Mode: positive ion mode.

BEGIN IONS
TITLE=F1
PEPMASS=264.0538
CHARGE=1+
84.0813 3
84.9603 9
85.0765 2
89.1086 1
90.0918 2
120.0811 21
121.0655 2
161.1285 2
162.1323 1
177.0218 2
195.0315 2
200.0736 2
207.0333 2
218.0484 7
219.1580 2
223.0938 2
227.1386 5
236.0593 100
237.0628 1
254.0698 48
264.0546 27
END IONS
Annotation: Likely metal adduct ion. Confidence 0.55. It comes off at 3.0 min.

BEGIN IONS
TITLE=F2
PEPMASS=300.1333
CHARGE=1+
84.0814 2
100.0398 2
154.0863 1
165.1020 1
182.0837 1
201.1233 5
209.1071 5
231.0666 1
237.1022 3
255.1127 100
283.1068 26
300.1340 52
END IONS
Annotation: C16H18N3O3+; most likely C16H17N3O3 as [M+H]+. No structure assigned. Confidence 0.89. It comes off at 2.9 min.
Peak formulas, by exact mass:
- m/z 209.1071 C14H13N2+ loss of C2H5NO3
- m/z 255.1127 C15H15N2O2+ loss of CH3NO
- m/z 283.1068 C16H15N2O3+ loss of NH3
- m/z 300.1340 C16H18N3O3+ precursor
Ranked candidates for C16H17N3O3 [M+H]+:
- 0.50 O=C1C2CC3(O)c4ccccc4NC3N2C(=O)C2CCCN12
- 0.04 O=C1C(CC23OC2Nc2ccccc23)N=C(O)C2CCCN12 (in silico)
- 0.46 not listed

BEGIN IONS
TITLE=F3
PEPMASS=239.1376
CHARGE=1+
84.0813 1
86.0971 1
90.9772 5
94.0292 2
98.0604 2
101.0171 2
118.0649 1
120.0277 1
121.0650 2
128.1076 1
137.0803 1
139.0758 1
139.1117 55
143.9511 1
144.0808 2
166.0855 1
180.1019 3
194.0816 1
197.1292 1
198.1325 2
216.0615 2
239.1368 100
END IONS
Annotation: Best ion formula, uncertain: C10H20N2NaO3+. Another ion of the same compound would help confirm this. Confidence 0.76. It comes off at 3.0 min.
Peak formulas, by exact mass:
- m/z 139.1117 C9H15O+
- m/z 180.1019 C10H14NO2+ loss of H6NNaO
- m/z 239.1368 C10H20N2NaO3+ precursor

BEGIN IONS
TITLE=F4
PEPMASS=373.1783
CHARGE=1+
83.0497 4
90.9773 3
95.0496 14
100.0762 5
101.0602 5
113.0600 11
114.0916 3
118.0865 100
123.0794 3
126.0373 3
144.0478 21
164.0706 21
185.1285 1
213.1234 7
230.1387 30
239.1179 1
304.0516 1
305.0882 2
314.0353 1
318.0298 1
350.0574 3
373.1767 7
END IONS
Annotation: By mass alone: 118.0865 C5H12NO2+, 113.0600 C6H9O2+, 101.0602 C5H9O2+, 100.0762 C5H10NO+, 95.0496 C6H7O+. Formula candidates: C17H29N2O5S+ (score 0.15, explains 84%). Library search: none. It comes off at 3.2 min.

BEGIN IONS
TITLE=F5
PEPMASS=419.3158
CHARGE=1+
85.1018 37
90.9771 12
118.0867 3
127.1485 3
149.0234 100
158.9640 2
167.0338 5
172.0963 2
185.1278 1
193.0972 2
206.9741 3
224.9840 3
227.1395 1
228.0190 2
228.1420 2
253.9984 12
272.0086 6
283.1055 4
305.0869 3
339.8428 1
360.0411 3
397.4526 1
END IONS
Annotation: [M+H]+ of C26H42O4; a weak lead is Diisononyl phthalate, CC(C)CCCCCCOC(=O)c1ccccc1C(=O)OCCCCCCC(C)C or something close to it. Likely class: Benzene and substituted derivatives. A better scan would help confirm this. Confidence 0.60. It comes off at 2.8 min.
Peak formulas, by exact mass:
- m/z 85.1018 C6H13+
- m/z 149.0234 C8H5O3+
- m/z 167.0338 C8H7O4+
Ranked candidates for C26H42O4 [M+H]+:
- 0.60 Diisononyl phthalate, CC(C)CCCCCCOC(=O)c1ccccc1C(=O)OCCCCCCC(C)C
- 0.03 Bis(3,5,5-trimethylhexyl) phthalate, CC(CCOC(=O)c1ccccc1C(=O)OCCC(C)CC(C)(C)C)CC(C)(C)C
- 0.37 not listed

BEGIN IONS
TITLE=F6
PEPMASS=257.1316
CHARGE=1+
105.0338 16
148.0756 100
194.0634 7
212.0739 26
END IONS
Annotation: Best ion formula, uncertain: C12H21N2O2S+. Confidence 0.52. It comes off at 3.0 min.
Peak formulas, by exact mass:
- m/z 105.0338 C7H5O+
- m/z 148.0756 C9H10NO+
- m/z 194.0634 C10H12NOS+ loss of C2H9NO
- m/z 212.0739 C10H14NO2S+ loss of C2H7N

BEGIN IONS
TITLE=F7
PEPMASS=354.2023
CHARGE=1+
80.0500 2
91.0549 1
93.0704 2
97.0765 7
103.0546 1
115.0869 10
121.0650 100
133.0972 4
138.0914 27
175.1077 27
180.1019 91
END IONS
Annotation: Formula candidates: C17H28N3O5+ (score 0.78, explains 100%). If right, neutral C17H27N3O5, [M+H]+. Assuming C17H28N3O5+: main product ions: 180.1019 C10H14NO2+, 175.1077 C7H15N2O3+, 138.0914 C8H12NO+, 121.0650 C8H9O+, 115.0869 C5H11N2O+, 97.0765 C5H9N2+. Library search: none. It comes off at 2.9 min.

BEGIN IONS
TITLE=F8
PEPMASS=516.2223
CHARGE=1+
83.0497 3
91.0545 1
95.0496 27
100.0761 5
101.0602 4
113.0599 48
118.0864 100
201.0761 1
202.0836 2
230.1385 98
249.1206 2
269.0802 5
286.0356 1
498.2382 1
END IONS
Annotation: [M+H]+ of C27H33NO9; a weak lead is Actinoflavoside, CC(O)C(C)C(=O)NC1CC(Oc2cc(CO)c3c(c2O)OC(c2ccccc2)CC3=O)OC(C)C1O or something close to it. Confidence 0.51. It comes off at 2.9 min.
Peak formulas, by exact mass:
- m/z 95.0496 C6H7O+
- m/z 100.0761 C5H10NO+
- m/z 101.0602 C5H9O2+
- m/z 113.0599 C6H9O2+
- m/z 118.0864 C5H12NO2+
- m/z 230.1385 C11H20NO4+
- m/z 269.0802 C16H13O4+
Ranked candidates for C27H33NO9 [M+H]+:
- 0.25 Actinoflavoside, CC(O)C(C)C(=O)NC1CC(Oc2cc(CO)c3c(c2O)OC(c2ccccc2)CC3=O)OC(C)C1O
- 0.75 not listed

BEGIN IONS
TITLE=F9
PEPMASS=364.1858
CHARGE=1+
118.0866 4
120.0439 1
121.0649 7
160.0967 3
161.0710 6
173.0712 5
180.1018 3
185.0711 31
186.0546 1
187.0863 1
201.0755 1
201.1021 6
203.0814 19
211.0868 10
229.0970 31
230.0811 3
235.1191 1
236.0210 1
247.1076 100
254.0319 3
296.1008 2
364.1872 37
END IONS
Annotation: Formula candidates: C18H26N3O5+ (score 0.19, explains 89%). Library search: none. It comes off at 3.0 min.

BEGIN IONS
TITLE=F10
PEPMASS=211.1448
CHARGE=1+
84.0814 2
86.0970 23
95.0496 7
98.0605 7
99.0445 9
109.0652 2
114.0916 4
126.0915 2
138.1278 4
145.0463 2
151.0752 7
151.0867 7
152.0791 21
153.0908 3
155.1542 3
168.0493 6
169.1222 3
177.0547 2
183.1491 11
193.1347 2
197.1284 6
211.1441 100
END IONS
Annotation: Best ion formula, uncertain: C11H19N2O2+. Confidence 0.79. It comes off at 3.1 min.
Peak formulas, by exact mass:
- m/z 84.0814 C5H10N+
- m/z 86.0970 C5H12N+
- m/z 95.0496 C6H7O+
- m/z 98.0605 C5H8NO+
- m/z 99.0445 C5H7O2+
- m/z 109.0652 C7H9O+
- m/z 114.0916 C6H12NO+ loss of C5H7NO
- m/z 126.0915 C7H12NO+ loss of C4H7NO
- m/z 138.1278 C9H16N+ loss of C2H3NO2
- m/z 151.0752 C9H11O2+ loss of C2H8N2
- m/z 151.0867 C8H11N2O+ loss of C3H8O
- m/z 153.0908 C9H13O2+ loss of C2H6N2
- m/z 155.1542 C9H19N2+ loss of C2O2
- m/z 169.1222 C10H17O2+ loss of CH2N2
- m/z 183.1491 C10H19N2O+ loss of CO
- m/z 193.1347 C11H17N2O+ loss of H2O
- m/z 197.1284 C10H17N2O2+ loss of CH2
- m/z 211.1441 C11H19N2O2+ precursor

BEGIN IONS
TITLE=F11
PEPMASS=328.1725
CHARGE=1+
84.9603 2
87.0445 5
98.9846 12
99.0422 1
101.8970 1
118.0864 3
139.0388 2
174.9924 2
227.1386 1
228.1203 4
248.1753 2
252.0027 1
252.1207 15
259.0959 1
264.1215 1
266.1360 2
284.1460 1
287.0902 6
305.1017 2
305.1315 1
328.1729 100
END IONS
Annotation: By mass alone: 118.0864 C5H12NO2+, 87.0445 C4H7O2+. Formula: undetermined. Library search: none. It comes off at 2.9 min.

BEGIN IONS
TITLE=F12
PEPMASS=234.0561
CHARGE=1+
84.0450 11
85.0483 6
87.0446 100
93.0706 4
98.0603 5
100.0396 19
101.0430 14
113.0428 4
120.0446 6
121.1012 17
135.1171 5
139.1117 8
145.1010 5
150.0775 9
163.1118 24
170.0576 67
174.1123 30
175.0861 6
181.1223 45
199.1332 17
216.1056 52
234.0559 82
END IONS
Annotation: [M+Na]+ of C10H13NO2S; best candidate, uncertain: N-(2-methylsulfinylethyl)benzamide, CS(=O)CCNC(=O)c1ccccc1. Another ion of the same compound would help confirm this. Confidence 0.65. It comes off at 3.1 min.
Peak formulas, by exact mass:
- m/z 84.0450 C4H6NO+
- m/z 87.0446 C4H7O2+
- m/z 98.0603 C5H8NO+
- m/z 100.0396 C4H6NO2+
- m/z 113.0428 C6H9S+
- m/z 120.0446 C7H6NO+
- m/z 121.1012 C9H13+
- m/z 170.0576 C9H9NNaO+ loss of CH4OS
- m/z 234.0559 C10H13NNaO2S+ precursor

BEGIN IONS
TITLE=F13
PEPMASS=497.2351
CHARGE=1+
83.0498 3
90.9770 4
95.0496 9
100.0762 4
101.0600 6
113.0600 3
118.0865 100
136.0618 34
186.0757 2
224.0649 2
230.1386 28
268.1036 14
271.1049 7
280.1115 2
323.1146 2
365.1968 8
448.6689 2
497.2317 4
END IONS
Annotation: By mass alone: 118.0865 C5H12NO2+, 101.0600 C5H9O2+, 95.0496 C6H7O+. Formula: undetermined. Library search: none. It comes off at 2.8 min.

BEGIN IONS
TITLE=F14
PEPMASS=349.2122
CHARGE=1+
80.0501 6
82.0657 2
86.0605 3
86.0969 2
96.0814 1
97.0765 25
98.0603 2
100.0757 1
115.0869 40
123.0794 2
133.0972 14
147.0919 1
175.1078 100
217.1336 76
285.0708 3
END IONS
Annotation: The ion at 175.1078 would be the monomer if this is a proton-bound dimer. Formula candidates: C19H29N2O4+ (score 0.86, explains 93%). If right, neutral C19H28N2O4, [M+H]+. Assuming C19H29N2O4+: fragment formulas: 217.1336 C13H17N2O+, 175.1078 C7H15N2O3+, 133.0972 C5H13N2O2+, 115.0869 C5H11N2O+, 97.0765 C5H9N2+, 80.0501 C5H6N+. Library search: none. It comes off at 2.8 min.

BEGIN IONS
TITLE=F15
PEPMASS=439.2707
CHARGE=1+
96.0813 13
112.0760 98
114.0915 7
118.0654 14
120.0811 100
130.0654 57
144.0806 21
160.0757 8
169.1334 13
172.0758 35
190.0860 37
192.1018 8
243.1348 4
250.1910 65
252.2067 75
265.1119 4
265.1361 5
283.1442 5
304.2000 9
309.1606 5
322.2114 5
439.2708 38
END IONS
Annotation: Best ion formula, uncertain: C25H35N4O3+. Confidence 0.88. It comes off at 3.1 min.
Peak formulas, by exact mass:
- m/z 96.0813 C6H10N+
- m/z 112.0760 C6H10NO+
- m/z 114.0915 C6H12NO+
- m/z 118.0654 C8H8N+
- m/z 120.0811 C8H10N+
- m/z 130.0654 C9H8N+
- m/z 144.0806 C10H10N+
- m/z 160.0757 C10H10NO+
- m/z 169.1334 C9H17N2O+
- m/z 172.0758 C11H10NO+
- m/z 190.0860 C11H12NO2+
- m/z 192.1018 C11H14NO2+
- m/z 250.1910 C14H24N3O+
- m/z 252.2067 C14H26N3O+
- m/z 283.1442 C17H19N2O2+
- m/z 309.1606 C19H21N2O2+
- m/z 322.2114 C17H28N3O3+
- m/z 439.2708 C25H35N4O3+ precursor

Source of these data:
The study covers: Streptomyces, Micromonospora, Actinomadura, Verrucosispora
Mass spectrometer: Q Exactive
Study design: Marine actinomycete strains isolated from sediments were cultured under identical conditions and their ethyl acetate crude extracts profiled by untargeted LC-MS/MS. The study compares metabolite profiles across strains and genera to assess the influence of taxonomy.
Method: Q Exactive, C18, positive mode
Time: 7 days
Medium: medium A1
Material: bacterial culture crude extract
Extract: ethyl acetate
Strain: PTE-028
Dataset: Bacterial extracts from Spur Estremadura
